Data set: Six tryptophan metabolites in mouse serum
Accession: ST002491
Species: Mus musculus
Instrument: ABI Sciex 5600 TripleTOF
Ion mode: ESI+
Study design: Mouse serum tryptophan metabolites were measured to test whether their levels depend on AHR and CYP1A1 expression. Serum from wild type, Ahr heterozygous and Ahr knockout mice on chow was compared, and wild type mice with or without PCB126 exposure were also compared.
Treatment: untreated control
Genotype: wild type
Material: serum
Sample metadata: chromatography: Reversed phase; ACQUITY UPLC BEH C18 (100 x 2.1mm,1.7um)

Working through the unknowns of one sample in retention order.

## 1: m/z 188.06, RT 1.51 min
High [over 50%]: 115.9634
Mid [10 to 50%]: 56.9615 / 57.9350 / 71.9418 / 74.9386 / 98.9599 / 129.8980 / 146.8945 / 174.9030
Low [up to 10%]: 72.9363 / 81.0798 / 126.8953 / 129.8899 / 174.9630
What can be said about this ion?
Likely inorganic or metal-containing ion.

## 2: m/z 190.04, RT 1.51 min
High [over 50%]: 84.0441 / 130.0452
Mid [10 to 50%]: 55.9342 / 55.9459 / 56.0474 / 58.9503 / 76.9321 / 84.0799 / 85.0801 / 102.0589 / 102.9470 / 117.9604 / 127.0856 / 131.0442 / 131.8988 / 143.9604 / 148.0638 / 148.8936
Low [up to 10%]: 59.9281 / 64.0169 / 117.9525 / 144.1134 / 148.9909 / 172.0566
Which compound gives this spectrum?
Likely inorganic or metal-containing ion. This scan alone may not settle the call.

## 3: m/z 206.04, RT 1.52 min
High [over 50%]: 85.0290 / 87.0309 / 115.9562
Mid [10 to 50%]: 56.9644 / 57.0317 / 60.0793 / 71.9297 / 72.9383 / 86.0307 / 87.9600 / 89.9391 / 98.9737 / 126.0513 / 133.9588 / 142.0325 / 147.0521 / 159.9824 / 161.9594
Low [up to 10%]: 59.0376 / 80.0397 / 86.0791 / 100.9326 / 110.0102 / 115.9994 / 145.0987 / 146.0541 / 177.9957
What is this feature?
Likely inorganic or metal-containing ion.

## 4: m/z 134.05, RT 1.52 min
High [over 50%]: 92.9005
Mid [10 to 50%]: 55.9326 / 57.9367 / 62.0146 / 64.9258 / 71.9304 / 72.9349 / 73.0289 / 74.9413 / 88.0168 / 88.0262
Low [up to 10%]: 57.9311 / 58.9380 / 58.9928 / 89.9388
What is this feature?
Likely inorganic or metal-containing ion. This scan alone may not settle the call.

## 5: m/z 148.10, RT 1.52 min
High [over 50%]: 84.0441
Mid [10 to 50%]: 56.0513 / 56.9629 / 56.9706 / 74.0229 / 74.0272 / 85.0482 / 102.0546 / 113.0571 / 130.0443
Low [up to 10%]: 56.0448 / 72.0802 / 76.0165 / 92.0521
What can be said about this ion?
Likely inorganic or metal-containing ion. This scan alone may not settle the call.

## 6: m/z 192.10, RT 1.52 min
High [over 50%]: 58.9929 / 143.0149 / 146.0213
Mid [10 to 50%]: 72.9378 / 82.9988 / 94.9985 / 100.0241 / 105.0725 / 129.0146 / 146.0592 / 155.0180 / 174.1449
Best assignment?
Likely inorganic or metal-containing ion. This scan alone may not settle the call.

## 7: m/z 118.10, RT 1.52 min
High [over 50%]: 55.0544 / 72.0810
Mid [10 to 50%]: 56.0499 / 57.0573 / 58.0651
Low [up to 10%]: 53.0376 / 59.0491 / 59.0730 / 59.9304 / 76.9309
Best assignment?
No formula scored well. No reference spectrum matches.

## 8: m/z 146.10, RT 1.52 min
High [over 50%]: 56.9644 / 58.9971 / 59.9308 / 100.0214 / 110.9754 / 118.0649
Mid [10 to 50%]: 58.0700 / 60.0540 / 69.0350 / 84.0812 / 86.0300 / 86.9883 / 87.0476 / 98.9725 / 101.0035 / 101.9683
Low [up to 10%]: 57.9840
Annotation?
Likely inorganic or metal-containing ion. This scan alone may not settle the call.

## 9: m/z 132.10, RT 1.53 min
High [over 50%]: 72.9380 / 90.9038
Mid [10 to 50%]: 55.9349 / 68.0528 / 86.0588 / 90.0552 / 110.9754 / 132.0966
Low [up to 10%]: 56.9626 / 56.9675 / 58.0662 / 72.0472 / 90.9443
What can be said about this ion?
No formula scored well. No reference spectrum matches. The spectrum may be mixed.

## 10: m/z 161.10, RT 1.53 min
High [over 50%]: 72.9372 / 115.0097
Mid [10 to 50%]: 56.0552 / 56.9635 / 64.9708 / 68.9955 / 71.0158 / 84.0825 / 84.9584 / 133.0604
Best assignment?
Likely inorganic or metal-containing ion. This scan alone may not settle the call.

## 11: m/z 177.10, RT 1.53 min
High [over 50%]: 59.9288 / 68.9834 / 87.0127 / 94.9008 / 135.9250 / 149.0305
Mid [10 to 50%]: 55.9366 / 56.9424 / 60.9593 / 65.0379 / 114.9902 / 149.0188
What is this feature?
Likely inorganic or metal-containing ion. This scan alone may not settle the call.

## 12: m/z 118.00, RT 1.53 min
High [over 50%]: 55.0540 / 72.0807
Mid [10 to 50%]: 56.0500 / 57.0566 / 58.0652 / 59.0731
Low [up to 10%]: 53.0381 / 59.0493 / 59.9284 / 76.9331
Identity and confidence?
Likely inorganic or metal-containing ion. This scan alone may not settle the call.

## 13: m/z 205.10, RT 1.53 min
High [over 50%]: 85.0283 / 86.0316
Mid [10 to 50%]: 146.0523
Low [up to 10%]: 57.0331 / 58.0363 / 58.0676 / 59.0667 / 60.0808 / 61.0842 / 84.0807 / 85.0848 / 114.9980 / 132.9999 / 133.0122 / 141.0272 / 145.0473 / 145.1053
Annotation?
Likely inorganic or metal-containing ion. This scan alone may not settle the call.

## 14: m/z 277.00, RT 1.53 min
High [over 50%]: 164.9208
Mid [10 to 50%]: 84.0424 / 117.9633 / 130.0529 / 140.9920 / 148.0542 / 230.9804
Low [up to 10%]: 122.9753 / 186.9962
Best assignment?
Likely inorganic or metal-containing ion.

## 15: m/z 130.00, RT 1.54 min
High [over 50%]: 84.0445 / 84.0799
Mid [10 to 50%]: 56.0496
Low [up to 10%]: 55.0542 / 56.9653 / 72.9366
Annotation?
Likely inorganic or metal-containing ion. This scan alone may not settle the call.

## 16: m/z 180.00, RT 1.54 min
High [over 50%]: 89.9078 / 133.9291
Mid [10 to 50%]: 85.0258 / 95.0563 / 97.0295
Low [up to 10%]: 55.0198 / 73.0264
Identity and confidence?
Likely inorganic or metal-containing ion. This scan alone may not settle the call.
